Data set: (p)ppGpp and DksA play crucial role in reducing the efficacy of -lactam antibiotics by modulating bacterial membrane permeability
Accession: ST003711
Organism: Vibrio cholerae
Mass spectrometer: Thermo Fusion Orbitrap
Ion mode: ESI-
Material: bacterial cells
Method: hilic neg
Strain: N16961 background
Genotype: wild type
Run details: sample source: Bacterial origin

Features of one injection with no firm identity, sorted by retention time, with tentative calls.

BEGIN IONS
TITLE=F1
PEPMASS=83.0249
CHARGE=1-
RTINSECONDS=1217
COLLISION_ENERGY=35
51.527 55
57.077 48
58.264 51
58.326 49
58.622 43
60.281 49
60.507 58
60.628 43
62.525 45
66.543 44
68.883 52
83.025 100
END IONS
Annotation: Tentative composition C3H3N2O-. This scan alone may not settle the call. Much of the strong signal is not assigned to this ion.

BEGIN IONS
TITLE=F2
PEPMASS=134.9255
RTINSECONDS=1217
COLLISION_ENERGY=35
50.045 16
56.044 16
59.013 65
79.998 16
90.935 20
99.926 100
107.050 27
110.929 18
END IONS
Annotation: No formula scored well. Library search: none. The spectrum may be mixed.

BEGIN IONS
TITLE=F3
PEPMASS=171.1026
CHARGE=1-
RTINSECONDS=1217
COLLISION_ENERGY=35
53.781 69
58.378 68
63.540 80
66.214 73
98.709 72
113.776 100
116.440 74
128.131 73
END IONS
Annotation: Tentative composition C9H15O3-. This scan alone may not settle the call. Much of the strong signal is not assigned to this ion. The spectrum may be mixed.

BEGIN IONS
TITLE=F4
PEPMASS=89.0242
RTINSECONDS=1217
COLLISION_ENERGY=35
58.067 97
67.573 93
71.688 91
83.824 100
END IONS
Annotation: Composition C3H5O3-; not identified further. Possibly formed in the source. Much of the strong signal is not assigned to this ion.

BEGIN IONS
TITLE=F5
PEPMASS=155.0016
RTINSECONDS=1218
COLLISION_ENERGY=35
59.014 100 C2H3O2- (loss of CH4O3S)
76.970 2
94.980 1
END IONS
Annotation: Tentative composition C3H7O5S-. The call may need more than this one scan. Confidence 0.79.
Ranked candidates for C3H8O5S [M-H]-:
  LLQ, O=S(=O)(O)CC(O)CO (0.45)
  2,2-dihydroxypropane-1-sulfonic acid, CC(O)(O)CS(=O)(=O)O (0.03)
  not listed (0.52)

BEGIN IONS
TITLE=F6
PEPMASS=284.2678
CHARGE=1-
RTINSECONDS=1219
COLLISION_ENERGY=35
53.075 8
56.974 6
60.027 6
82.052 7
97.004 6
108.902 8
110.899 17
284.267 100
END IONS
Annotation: Composition C18H35O2-; not identified further. The selected precursor is its M+1 isotope peak.

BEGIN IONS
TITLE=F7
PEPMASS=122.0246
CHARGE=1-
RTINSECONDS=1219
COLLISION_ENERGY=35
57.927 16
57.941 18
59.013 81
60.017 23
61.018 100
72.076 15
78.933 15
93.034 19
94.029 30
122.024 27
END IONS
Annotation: Ion C6H4NO2-, likely [M-H]- of C6H5NO2; structure open.

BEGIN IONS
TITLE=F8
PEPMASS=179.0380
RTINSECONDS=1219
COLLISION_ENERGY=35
57.940 3
59.014 100 C2H3O2-
99.083 3
149.998 6
END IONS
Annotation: Ion C6H11O4S-, likely [M-H]- of C6H12O4S; structure open. This scan alone may not settle the call. Confidence 0.84.

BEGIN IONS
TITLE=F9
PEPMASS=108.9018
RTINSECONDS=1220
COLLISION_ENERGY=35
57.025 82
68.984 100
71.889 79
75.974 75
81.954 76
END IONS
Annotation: Likely inorganic or metal-containing ion. Confidence 0.65.

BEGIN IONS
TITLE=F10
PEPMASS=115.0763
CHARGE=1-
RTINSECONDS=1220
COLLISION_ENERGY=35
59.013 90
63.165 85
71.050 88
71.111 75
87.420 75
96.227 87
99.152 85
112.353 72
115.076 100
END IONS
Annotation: Ion C6H11O2-, likely [M-H]- of C6H12O2; structure open. Much of the strong signal is not assigned to this ion. The spectrum may be mixed.

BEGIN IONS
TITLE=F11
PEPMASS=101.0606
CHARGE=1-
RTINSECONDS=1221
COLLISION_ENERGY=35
58.030 16
59.014 100 C2H3O2- (loss of C3H6)
59.464 14
69.616 16
72.665 16
98.395 16
101.060 25 precursor
END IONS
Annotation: Ion C5H9O2-, likely [M-H]- of C5H10O2; structure open. This scan alone may not settle the call. Confidence 0.74.

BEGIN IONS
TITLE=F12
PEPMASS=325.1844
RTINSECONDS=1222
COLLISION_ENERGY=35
54.034 5
59.013 10 C2H3O2-
97.010 5
124.102 5
134.047 8
137.148 6
138.844 5
174.133 5
175.203 5
183.012 35 C8H7O3S-
184.019 9 C8H8O3S-•
200.246 5
325.184 100 precursor
END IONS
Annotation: Ion C18H29O3S-, likely [M-H]- of C18H30O3S; structure open. This scan alone may not settle the call. Confidence 0.83.
Ranked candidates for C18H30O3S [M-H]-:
  Dodecylbenzenesulfonic acid, CCCCCCCCCCCCc1ccc(S(=O)(=O)O)cc1 (0.26)
  4-dodecan-3-ylbenzenesulfonic acid, CCCCCCCCCC(CC)c1ccc(S(=O)(=O)O)cc1 (0.07)
  not listed (0.67)

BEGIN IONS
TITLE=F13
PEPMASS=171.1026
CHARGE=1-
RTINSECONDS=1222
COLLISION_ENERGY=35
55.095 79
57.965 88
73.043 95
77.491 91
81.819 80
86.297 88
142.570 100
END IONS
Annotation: Tentative composition C9H15O3-. This scan alone may not settle the call. Much of the strong signal is not assigned to this ion.

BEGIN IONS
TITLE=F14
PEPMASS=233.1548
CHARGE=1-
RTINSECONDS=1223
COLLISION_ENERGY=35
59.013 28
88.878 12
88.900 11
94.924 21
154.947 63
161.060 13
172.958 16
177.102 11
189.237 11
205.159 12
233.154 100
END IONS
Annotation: Tentative composition C15H21O2-. This scan alone may not settle the call.

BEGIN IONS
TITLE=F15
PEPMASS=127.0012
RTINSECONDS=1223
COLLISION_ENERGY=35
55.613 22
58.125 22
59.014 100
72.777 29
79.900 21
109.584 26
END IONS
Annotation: Ion C5H3O4-, likely [M-H]- of C5H4O4; structure open. Much of the strong signal is not assigned to this ion.
